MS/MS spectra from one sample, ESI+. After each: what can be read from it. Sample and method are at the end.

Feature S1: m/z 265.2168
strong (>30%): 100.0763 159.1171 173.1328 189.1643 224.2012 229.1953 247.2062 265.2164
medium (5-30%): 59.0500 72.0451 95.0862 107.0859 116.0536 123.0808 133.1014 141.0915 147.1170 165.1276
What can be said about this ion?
Composition C17H29O2+; not identified further. Eluted at 27.3 min.

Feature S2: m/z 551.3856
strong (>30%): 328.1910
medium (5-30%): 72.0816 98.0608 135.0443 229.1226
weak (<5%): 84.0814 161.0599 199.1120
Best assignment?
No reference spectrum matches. Candidate ion formulas, none certain: C34H51N2O4+ (70% of fragment height). If C34H51N2O4+: fragment formulas: 328.1910 C20H26NO3+, 229.1226 C15H17O2+, 135.0443 C8H7O2+, 98.0608 C5H8NO+, 72.0816 C4H10N+. Eluted at 27.2 min.

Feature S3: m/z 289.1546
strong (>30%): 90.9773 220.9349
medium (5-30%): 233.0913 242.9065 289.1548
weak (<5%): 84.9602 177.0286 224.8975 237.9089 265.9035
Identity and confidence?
Tentative composition C12H27NaO4P+. Much of the strong signal is not assigned to this ion. Eluted at 27.3 min.

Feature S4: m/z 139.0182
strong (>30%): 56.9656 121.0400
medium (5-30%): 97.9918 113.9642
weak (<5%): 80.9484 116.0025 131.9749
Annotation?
Likely calcium adduct ion: CaC4H7N2O+. Eluted at 27.1 min.

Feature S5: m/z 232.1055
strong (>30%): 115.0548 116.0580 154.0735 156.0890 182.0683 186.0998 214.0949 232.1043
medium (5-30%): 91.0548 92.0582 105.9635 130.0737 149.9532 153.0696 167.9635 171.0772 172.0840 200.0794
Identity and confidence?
Composition C14H15O3+; not identified further. The selected precursor is its M+1 isotope peak. Eluted at 27.3 min.

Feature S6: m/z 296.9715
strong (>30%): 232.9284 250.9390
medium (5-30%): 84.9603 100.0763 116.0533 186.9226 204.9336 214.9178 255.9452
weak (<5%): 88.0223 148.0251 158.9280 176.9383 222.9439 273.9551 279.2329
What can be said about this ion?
Reads as inorganic or metal-containing ion. Eluted at 27.3 min.

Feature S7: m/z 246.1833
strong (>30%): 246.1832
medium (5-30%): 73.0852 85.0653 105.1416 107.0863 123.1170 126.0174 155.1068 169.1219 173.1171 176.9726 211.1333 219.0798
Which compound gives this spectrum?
Composition C14H25NNaO+; not identified further. Another ion of the same compound would help confirm this. Eluted at 27.1 min.

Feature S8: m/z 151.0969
strong (>30%): 89.0604 [C4H9O2+ (piece *CCOCCO)] 128.0196
medium (5-30%): 87.0048 100.0250 105.0039 110.0091 113.9639 118.0352 146.0303
weak (<5%): 82.0143 99.0145 107.0707 110.0208 133.0860 151.0968 [C6H15O4+ (precursor)]
What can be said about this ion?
[M+H]+ of C6H14O4, probably Triethylene glycol, OCCOCCOCCO. Eluted at 27.1 min.
Ranked candidates for C6H14O4 [M+H]+: Triethylene glycol, OCCOCCOCCO, p=0.79; something else, p=0.21

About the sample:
Species: Piper sarmentosum
Instrument: Q Exactive
Run details: material: stem
Title: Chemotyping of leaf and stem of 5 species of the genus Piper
Keywords: piper
Accession: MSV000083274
